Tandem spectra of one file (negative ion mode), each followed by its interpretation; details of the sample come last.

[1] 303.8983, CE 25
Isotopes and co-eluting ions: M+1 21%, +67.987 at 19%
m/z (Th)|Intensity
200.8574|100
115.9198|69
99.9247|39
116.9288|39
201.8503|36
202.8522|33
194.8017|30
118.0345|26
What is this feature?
Reads as inorganic or metal-containing ion. Estimated probability 0.80. It comes off at 0.8 min.

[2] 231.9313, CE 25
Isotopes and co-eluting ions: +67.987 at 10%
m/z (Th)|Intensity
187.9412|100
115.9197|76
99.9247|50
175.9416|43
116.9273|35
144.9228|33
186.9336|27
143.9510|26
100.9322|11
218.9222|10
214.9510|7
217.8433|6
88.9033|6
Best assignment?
Reads as inorganic or metal-containing ion. Estimated probability 0.80. It comes off at 0.9 min.

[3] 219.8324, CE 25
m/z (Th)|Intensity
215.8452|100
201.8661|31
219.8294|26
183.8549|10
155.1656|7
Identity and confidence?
Reads as inorganic or metal-containing ion. Estimated probability 0.80. It comes off at 0.9 min.

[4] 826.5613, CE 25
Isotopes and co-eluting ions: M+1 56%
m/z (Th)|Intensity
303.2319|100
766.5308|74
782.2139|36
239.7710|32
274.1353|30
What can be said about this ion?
Best ion formula, uncertain: C45H81NO10P-. Much of the strong signal is not assigned to this ion. It comes off at 0.9 min.

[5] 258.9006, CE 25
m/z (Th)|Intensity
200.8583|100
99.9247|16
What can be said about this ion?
Reads as inorganic or metal-containing ion. This scan alone may not settle the call. Estimated probability 0.78. It comes off at 0.9 min.

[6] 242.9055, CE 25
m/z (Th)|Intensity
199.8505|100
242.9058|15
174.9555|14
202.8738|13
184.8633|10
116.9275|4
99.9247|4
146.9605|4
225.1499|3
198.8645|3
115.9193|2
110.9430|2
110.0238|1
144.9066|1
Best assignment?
Reads as inorganic or metal-containing ion. Estimated probability 0.80. It comes off at 0.9 min.

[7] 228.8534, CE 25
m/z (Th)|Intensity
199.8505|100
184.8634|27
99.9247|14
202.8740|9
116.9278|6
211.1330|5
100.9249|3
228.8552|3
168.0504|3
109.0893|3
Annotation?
Reads as inorganic or metal-containing ion. Estimated probability 0.80. The spectrum may be mixed. It comes off at 0.9 min.

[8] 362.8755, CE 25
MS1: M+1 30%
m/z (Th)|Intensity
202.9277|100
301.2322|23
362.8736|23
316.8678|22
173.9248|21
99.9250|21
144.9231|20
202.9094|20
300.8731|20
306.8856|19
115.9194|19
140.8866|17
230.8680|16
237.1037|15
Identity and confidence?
Reads as inorganic or metal-containing ion. Estimated probability 0.65. It comes off at 0.9 min.

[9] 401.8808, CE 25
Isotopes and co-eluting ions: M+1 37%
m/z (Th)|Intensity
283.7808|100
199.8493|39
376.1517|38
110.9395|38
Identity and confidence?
Reads as inorganic or metal-containing ion. Estimated probability 0.65. It comes off at 0.9 min.

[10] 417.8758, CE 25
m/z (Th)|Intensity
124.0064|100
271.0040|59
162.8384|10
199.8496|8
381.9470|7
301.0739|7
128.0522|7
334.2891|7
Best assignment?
Reads as inorganic or metal-containing ion. This scan alone may not settle the call. Estimated probability 0.78. The spectrum may be mixed. It comes off at 0.9 min.

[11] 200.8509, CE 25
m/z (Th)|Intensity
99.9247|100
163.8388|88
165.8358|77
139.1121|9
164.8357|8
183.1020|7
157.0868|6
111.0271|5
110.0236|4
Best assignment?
Reads as inorganic or metal-containing ion. Estimated probability 0.65. The spectrum may be mixed. It comes off at 0.9 min.

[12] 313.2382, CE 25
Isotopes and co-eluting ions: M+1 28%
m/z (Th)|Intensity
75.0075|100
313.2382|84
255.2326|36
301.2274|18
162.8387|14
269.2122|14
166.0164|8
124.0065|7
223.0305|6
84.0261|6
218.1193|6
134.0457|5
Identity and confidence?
Best ion formula, uncertain: C18H33O4-. This scan alone may not settle the call. It comes off at 0.9 min.

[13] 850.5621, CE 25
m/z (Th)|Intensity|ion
790.5376|100|C45H77NO8P- (loss of C2H4O2)
327.2355|89|
255.2324|75|C16H31O2-
800.6106|37|
Annotation?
Best ion formula, uncertain: C47H81NO10P-. Estimated probability 0.81. It comes off at 0.9 min.

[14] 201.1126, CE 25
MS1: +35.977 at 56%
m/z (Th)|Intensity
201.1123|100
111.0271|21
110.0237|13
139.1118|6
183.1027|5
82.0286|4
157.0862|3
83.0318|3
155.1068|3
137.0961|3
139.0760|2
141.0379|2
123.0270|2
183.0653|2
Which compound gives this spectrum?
Best ion formula, uncertain: C10H17O4-. This scan alone may not settle the call. It comes off at 1.0 min.

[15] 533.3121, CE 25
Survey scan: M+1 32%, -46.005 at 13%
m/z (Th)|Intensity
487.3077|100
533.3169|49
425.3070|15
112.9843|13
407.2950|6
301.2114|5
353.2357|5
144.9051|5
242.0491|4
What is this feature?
Ion formula C30H45O8-; adduct and structure open. It comes off at 1.1 min.

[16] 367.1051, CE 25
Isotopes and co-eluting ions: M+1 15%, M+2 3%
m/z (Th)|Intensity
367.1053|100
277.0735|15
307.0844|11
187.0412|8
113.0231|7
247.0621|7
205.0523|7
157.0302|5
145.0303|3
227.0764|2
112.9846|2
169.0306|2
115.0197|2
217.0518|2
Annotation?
Losses from the precursor: C2H4O2 to 307.0844, C6H10O5 to 205.0523, C6H12O6 to 187.0412. It comes off at 1.1 min.

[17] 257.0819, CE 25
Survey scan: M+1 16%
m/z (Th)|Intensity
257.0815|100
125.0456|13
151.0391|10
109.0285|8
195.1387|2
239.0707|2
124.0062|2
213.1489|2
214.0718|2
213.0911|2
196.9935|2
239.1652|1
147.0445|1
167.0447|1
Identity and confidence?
Likely formula C15H14O4 ([M-H]-, ion C15H13O4-). It comes off at 1.2 min.

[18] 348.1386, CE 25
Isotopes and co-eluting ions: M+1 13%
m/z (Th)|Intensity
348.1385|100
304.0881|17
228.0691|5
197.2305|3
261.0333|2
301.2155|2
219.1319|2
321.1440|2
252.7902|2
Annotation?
Tentative formulas, best first: C17H22N3O3S- (score 0.46, explains 53%). It comes off at 1.2 min.

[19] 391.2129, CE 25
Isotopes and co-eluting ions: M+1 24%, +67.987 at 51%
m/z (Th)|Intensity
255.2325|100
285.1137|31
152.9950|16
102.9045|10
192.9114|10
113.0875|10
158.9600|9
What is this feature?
Best ion formula, uncertain: C22H31O6-. This scan alone may not settle the call. It comes off at 1.2 min.

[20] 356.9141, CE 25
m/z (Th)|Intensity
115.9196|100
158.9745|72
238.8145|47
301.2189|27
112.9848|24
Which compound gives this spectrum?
Reads as inorganic or metal-containing ion. Estimated probability 0.65. The spectrum may be mixed. It comes off at 1.2 min.

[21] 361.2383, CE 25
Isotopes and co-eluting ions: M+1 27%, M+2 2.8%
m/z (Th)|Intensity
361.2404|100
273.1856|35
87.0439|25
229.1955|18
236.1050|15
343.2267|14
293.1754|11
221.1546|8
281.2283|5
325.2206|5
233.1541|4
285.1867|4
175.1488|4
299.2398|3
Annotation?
Losses from the precursor: H2O to 343.2267, C5H8 to 293.1754, C5H8O4 to 229.1955. It comes off at 1.3 min.

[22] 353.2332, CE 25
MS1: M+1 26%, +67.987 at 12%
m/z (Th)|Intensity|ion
353.2328|100|C20H33O5- (precursor)
335.2229|10|C20H31O4- (loss of H2O)
195.1021|9|C11H15O3-
167.1068|9|C10H15O2-
235.1333|5|C14H19O3-
301.2331|5|
193.1228|4|C12H17O2-
223.1326|4|
139.1122|3|C9H15O-
226.8751|3|
153.0914|3|C9H13O2-
183.1019|3|C10H15O3-
151.1119|3|C10H15O-
326.7773|2|
Best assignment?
Likely formula C20H34O5 ([M-H]-, ion C20H33O5-). Estimated probability 0.97. It comes off at 1.3 min.

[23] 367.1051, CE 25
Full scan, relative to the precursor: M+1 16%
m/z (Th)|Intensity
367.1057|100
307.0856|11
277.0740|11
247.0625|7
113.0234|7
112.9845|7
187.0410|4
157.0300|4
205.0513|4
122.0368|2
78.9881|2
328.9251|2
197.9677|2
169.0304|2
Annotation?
Losses from the precursor: C6H10O5 to 205.0513, C6H12O6 to 187.0410. It comes off at 1.3 min.

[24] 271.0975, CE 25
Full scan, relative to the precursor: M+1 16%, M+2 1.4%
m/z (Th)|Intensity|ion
271.0974|100|C16H15O4- (precursor)
136.0155|4|C7H4O3-•
107.0124|2|
135.0078|1|
109.0285|1|C6H5O2-
123.0074|1|
What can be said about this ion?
Best ion formula, uncertain: C16H15O4-. This scan alone may not settle the call. Estimated probability 0.69. It comes off at 1.3 min.

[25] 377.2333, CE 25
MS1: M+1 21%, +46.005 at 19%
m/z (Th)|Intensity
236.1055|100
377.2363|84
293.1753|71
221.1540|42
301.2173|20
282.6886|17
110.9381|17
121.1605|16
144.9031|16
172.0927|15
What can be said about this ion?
Tentative formulas, best first: C22H33O5- (score 0.88, explains 59%). The first would be C22H34O5 as [M-H]-. Under C22H33O5-: peaks explained: 301.2173 C20H29O2-, 293.1753 C17H25O4-, 221.1540 C14H21O2-. It comes off at 1.3 min.

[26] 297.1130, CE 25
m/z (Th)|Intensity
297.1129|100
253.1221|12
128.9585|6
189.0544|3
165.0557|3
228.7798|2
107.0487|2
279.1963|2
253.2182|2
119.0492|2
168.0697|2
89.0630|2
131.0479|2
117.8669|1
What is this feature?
Ion formula C18H17O4-; adduct and structure open. The spectrum may be mixed. It comes off at 1.3 min.

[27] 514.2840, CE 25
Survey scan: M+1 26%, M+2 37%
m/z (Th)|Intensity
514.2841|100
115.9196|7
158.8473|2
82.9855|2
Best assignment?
Best ion formula, uncertain: C26H44NO7S-. This scan alone may not settle the call. It comes off at 1.3 min.

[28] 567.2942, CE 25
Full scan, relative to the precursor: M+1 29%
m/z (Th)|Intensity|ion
499.3066|100|C30H43O6- (loss of CHNaO2)
567.2935|55|C31H44NaO8- (precursor)
228.0791|7|
499.3898|4|
280.9995|3|
155.0016|3|
Annotation?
Best ion formula, uncertain: C31H44NaO8-. This ion alone may not settle the call. Estimated probability 0.89. It comes off at 1.3 min.

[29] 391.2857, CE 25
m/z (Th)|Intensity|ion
391.2859|100|C24H39O4- (precursor)
255.2325|24|C16H31O2-
301.2347|5|
152.9947|2|
107.0891|2|
345.2776|2|
203.8987|2|
94.0448|2|
99.0177|2|
178.8014|2|
144.9239|2|
Identity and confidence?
Best ion formula, uncertain: C24H39O4-. This scan alone may not settle the call. Estimated probability 0.83. The spectrum may be mixed. It comes off at 1.3 min.

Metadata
Organism or sample type: Mus musculus
Mass spectrometer: Thermo Q Exactive Plus Orbitrap
Preparation in this study: Liver lipids extracted by MTBE/methanol/water, dried under nitrogen; reversed-phase C18 UPLC; Q Exactive Plus, positive and negative ESI, MS1 200-1800, HCD MS2; LipidSearch identification.
Sample metadata: genotype: wild type; time: 3 h NAC; material: liver; method: negative mode, reversed phase C18; treatment: 24 h fasting then N-acetylcysteine
Study: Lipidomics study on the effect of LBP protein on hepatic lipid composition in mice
